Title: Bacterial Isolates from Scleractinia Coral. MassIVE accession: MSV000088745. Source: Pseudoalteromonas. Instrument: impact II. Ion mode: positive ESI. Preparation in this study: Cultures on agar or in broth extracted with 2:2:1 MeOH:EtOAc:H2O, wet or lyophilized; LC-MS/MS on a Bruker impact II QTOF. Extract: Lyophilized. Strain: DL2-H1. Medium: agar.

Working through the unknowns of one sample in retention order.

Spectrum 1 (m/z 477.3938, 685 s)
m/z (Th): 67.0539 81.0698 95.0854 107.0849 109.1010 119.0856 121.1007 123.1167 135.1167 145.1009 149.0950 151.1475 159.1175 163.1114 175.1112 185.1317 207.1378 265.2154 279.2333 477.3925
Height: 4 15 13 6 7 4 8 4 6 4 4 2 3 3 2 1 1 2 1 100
label: [C5H7+] [C6H9+] [C7H11+] [C8H11+] [C8H13+] [C9H11+] [C9H13+] [C9H15+] [C10H15+] [C11H13+] [C10H13O+] [C11H19+] [C12H15+] [C11H15O+] [C12H15O+] [C14H17+] [C13H19O2+] [C17H29O2+] [C18H31O2+] [C30H53O4+ (precursor)]
-> C30H53O4+; most likely C30H52O4 as [M+H]+. No structure assigned.

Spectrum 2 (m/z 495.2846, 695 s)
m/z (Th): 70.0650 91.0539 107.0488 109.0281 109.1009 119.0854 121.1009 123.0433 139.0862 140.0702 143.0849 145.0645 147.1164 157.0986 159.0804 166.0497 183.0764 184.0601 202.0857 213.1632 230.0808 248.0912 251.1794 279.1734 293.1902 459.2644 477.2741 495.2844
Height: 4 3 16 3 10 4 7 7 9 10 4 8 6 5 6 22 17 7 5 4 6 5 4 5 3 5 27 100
label: [C4H8N+] [C7H7+] [C7H7O+] [C6H5O2+] [C8H13+] [C9H11+] [C9H13+] [C7H7O2+] [C7H11N2O+] [C7H10NO2+] [C11H11+] [C10H9O+] [C11H15+] - [C11H11O+] [C8H8NO3+] [C8H11N2O3+] [C8H10NO4+] [C12H12NO2+] [C16H21+] [C13H12NO3+] [C13H14NO4+] [C19H23+] [C20H23O+] [C21H25O+] [C29H35N2O3+ (2 H2O lost)] [C29H37N2O4+ (H2O lost)] [C29H39N2O5+ (precursor)]
-> C29H39N2O5+; most likely C29H38N2O5 as [M+H]+. No structure assigned.
Structure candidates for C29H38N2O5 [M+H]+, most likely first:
- Ikarugamycin epoxide, CCC1C(C)CC2C3CC4C=CC(O)=C5C(=O)NC(CCCNC(=O)C=CCC4C3C3OC3C12)C5=O (9%)
- Xanthobaccin C, CCC1CC2CC3C4CC=CC(=O)NCCCC5NC(=O)C(=C5O)C(=O)C=CC4CC(=O)C3C2C1C (9%)
- other (82%)

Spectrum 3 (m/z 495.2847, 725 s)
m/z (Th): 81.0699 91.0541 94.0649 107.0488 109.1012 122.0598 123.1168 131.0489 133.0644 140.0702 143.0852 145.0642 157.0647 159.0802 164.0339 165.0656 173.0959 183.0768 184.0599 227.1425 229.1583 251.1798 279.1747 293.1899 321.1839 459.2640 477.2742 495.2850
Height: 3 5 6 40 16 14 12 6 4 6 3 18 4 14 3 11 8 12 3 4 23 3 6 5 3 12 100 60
label: - [C7H7+] [C6H8N+] [C7H7O+] [C8H13+] [C7H8NO+] [C9H15+] [C9H7O+] [C9H9O+] [C7H10NO2+] - [C10H9O+] [C11H9O+] [C11H11O+] - [C8H9N2O2+] [C12H13O+] [C8H11N2O3+] - - [C16H21O+] - [C20H23O+] [C21H25O+] - [C29H35N2O3+ (2 H2O lost)] [C29H37N2O4+ (H2O lost)] [C29H39N2O5+ (precursor)]
-> C29H39N2O5+; most likely C29H38N2O5 as [M+H]+. No structure assigned.
Structure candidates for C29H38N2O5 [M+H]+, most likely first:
- Ikarugamycin epoxide, CCC1C(C)CC2C3CC4C=CC(O)=C5C(=O)NC(CCCNC(=O)C=CCC4C3C3OC3C12)C5=O (14%)
- Xanthobaccin C, CCC1CC2CC3C4CC=CC(=O)NCCCC5NC(=O)C(=C5O)C(=O)C=CC4CC(=O)C3C2C1C (5%)
- other (81%)

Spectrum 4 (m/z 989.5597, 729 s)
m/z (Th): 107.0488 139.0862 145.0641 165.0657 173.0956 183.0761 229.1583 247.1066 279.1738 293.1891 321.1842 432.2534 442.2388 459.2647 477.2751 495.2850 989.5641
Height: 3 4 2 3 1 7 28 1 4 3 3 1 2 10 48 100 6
label: - [C7H11N2O+] - - - [C8H11N2O3+] [C16H21O+] - [C20H23O+] - - - - - [C29H37N2O4+] [C29H39N2O5+] [C58H77N4O10+ (precursor)]
-> Best ion formula, uncertain: C58H77N4O10+.

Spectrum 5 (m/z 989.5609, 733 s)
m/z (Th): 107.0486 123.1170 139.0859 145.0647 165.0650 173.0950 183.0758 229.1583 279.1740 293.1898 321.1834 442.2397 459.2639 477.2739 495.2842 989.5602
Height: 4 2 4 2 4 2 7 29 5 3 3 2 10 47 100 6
label: - - - - - - [C8H11N2O3+] [C16H21O+] [C20H23O+] - - - - [C29H37N2O4+] - [C58H77N4O10+ (precursor)]
-> Best ion formula, uncertain: C58H77N4O10+.

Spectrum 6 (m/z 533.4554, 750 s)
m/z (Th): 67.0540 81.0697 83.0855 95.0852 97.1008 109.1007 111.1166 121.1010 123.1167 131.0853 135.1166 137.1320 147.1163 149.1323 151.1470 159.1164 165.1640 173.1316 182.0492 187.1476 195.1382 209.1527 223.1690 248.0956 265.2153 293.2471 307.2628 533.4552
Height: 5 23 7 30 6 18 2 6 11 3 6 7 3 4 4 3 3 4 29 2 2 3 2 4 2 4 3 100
label: [C5H7+] [C6H9+] [C6H11+] [C7H11+] [C7H13+] [C8H13+] [C8H15+] [C9H13+] [C9H15+] [C10H11+] [C10H15+] [C10H17+] [C11H15+] [C11H17+] [C11H19+] [C12H15+] [C12H21+] [C13H17+] - [C14H19+] [C12H19O2+] [C13H21O2+] [C14H23O2+] - [C17H29O2+] [C19H33O2+] [C20H35O2+] [C34H61O4+ (precursor)]
-> Best ion formula, uncertain: C34H61O4+.

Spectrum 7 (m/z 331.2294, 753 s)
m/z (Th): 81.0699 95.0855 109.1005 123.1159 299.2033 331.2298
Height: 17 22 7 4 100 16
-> Formula candidates: C18H35O3S+ 0.30. Mass differences fit CH4O to 299.2033. Low-mass fragments fit 109.1005 C8H13+, 95.0855 C7H11+, 81.0699 C6H9+.

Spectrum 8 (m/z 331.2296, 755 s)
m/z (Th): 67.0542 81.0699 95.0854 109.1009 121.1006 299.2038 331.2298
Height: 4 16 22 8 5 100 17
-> Formula candidates: C18H35O3S+ 0.50. Mass differences fit CH4O to 299.2038. Low-mass fragments fit 109.1009 C8H13+, 95.0854 C7H11+, 81.0699 C6H9+.

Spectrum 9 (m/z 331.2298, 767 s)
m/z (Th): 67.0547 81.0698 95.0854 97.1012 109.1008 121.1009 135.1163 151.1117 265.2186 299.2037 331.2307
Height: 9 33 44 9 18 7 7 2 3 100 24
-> Formula candidates: C18H35O3S+ 0.49. Mass differences fit CH4O to 299.2037. Low-mass fragments fit 121.1009 C9H13+, 109.1008 C8H13+, 97.1012 C7H13+, 95.0854 C7H11+, 81.0698 C6H9+, 67.0547 C5H7+.

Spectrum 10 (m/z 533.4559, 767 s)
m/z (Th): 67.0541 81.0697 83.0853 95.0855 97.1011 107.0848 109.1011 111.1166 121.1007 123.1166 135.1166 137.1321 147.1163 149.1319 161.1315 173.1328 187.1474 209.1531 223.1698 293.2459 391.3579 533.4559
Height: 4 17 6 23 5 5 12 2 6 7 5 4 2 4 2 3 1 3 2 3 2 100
label: [C5H7+] [C6H9+] [C6H11+] [C7H11+] [C7H13+] [C8H11+] [C8H13+] [C8H15+] [C9H13+] [C9H15+] [C10H15+] [C10H17+] [C11H15+] [C11H17+] [C12H17+] [C13H17+] [C14H19+] [C13H21O2+] [C14H23O2+] [C19H33O2+] [C26H47O2+] [C34H61O4+ (precursor)]
-> Best ion formula, uncertain: C34H61O4+.

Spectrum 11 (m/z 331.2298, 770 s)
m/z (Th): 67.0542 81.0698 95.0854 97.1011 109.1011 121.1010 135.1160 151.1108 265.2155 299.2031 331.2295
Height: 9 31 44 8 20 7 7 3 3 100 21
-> Formula candidates: C18H35O3S+ 0.60. Assuming C18H35O3S+: main product ions: 299.2031 C17H31O2S+, 135.1160 C10H15+, 121.1010 C9H13+, 109.1011 C8H13+, 97.1011 C7H13+, 95.0854 C7H11+, 81.0698 C6H9+, 67.0542 C5H7+. Mass differences fit CH4O to 299.2031.

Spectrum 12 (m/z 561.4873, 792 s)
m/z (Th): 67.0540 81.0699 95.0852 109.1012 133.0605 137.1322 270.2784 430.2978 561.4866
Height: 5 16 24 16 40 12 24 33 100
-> Low-mass fragments fit 137.1322 C10H17+, 109.1012 C8H13+, 95.0852 C7H11+, 81.0699 C6H9+, 67.0540 C5H7+.

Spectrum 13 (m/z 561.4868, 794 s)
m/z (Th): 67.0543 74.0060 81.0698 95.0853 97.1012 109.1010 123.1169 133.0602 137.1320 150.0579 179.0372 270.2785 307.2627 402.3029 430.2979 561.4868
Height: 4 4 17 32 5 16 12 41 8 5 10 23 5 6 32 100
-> Best ion formula, uncertain: C36H65O4+. This spectrum alone may not be enough to confirm it.

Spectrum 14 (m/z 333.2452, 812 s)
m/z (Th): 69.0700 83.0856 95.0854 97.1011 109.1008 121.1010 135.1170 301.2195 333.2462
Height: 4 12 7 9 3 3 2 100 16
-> Formula candidates: C18H37O3S+ 0.80. The first would be C18H36O3S as [M+H]+. Assuming C18H37O3S+: main product ions: 301.2195 C17H33O2S+, 97.1011 C7H13+, 95.0854 C7H11+, 83.0856 C6H11+, 69.0700 C5H9+. Mass differences fit CH4O to 301.2195.

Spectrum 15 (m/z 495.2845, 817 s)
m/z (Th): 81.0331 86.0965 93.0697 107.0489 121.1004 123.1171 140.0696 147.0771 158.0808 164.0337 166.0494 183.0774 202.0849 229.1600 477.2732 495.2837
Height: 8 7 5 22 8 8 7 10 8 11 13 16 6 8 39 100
label: [C5H5O+] [C5H12N+] [C7H9+] [C7H7O+] [C9H13+] [C9H15+] [C7H10NO2+] [C5H11N2O3+] [C7H12NO3+] [C8H6NO3+] [C8H8NO3+] [C8H11N2O3+] [C12H12NO2+] [C16H21O+] [C29H37N2O4+ (H2O lost)] [C29H39N2O5+ (precursor)]
-> C29H39N2O5+; most likely C29H38N2O5 as [M+H]+. No structure assigned.
Structure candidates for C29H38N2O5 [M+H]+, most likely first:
- Ikarugamycin epoxide, CCC1C(C)CC2C3CC4C=CC(O)=C5C(=O)NC(CCCNC(=O)C=CCC4C3C3OC3C12)C5=O (9%)
- Xanthobaccin C, CCC1CC2CC3C4CC=CC(=O)NCCCC5NC(=O)C(=C5O)C(=O)C=CC4CC(=O)C3C2C1C (9%)
- other (82%)

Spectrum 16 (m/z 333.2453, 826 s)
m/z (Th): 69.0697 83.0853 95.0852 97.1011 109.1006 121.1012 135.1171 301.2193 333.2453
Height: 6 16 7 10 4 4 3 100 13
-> Formula candidates: C18H37O3S+ 0.82. The first would be C18H36O3S as [M+H]+. Assuming C18H37O3S+: assigned ions: 301.2193 C17H33O2S+, 121.1012 C9H13+, 97.1011 C7H13+, 95.0852 C7H11+, 83.0853 C6H11+, 69.0697 C5H9+. Mass differences fit CH4O to 301.2193.

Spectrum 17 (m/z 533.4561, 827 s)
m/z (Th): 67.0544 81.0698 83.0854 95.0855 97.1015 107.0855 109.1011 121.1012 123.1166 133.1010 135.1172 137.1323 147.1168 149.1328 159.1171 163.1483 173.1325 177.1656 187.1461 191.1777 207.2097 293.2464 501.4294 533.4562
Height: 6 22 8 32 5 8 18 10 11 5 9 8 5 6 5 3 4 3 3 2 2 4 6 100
label: [C5H7+] [C6H9+] [C6H11+] [C7H11+] [C7H13+] [C8H11+] [C8H13+] [C9H13+] [C9H15+] [C10H13+] [C10H15+] [C10H17+] [C11H15+] [C11H17+] [C12H15+] [C12H19+] [C13H17+] - - - [C15H27+] [C19H33O2+] [C33H57O3+ (CH4O lost)] [C34H61O4+ (precursor)]
-> Best ion formula, uncertain: C34H61O4+.

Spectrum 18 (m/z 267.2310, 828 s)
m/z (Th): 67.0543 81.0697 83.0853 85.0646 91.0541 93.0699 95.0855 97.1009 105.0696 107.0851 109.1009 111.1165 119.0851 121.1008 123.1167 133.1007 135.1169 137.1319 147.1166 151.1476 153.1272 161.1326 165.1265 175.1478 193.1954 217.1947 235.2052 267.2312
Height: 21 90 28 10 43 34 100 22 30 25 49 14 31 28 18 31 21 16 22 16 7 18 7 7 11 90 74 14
label: [C5H7+] [C6H9+] [C6H11+] [C5H9O+] [C7H7+] [C7H9+] [C7H11+] [C7H13+] [C8H9+] [C8H11+] [C8H13+] [C8H15+] [C9H11+] [C9H13+] [C9H15+] [C10H13+] [C10H15+] [C10H17+] - [C11H19+] [C10H17O+] - [C11H17O+] - [C14H25+ (C3H6O2 lost)] [C16H25+ (CH6O2 lost)] [C16H27O+ (CH4O lost)] [C17H31O2+ (precursor)]
-> Composition C17H31O2+; not identified further.

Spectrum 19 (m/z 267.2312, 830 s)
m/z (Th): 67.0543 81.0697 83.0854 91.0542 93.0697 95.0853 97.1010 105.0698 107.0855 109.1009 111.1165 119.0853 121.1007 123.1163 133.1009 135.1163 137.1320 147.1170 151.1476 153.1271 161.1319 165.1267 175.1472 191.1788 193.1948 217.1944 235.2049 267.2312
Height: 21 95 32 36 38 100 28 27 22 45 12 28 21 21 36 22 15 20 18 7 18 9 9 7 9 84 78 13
label: [C5H7+] [C6H9+] [C6H11+] [C7H7+] [C7H9+] [C7H11+] [C7H13+] [C8H9+] [C8H11+] [C8H13+] [C8H15+] [C9H11+] [C9H13+] [C9H15+] [C10H13+] [C10H15+] [C10H17+] - [C11H19+] [C10H17O+] - [C11H17O+] - [C14H23+ (C3H8O2 lost)] [C14H25+ (C3H6O2 lost)] [C16H25+ (CH6O2 lost)] [C16H27O+ (CH4O lost)] [C17H31O2+ (precursor)]
-> Composition C17H31O2+; not identified further.
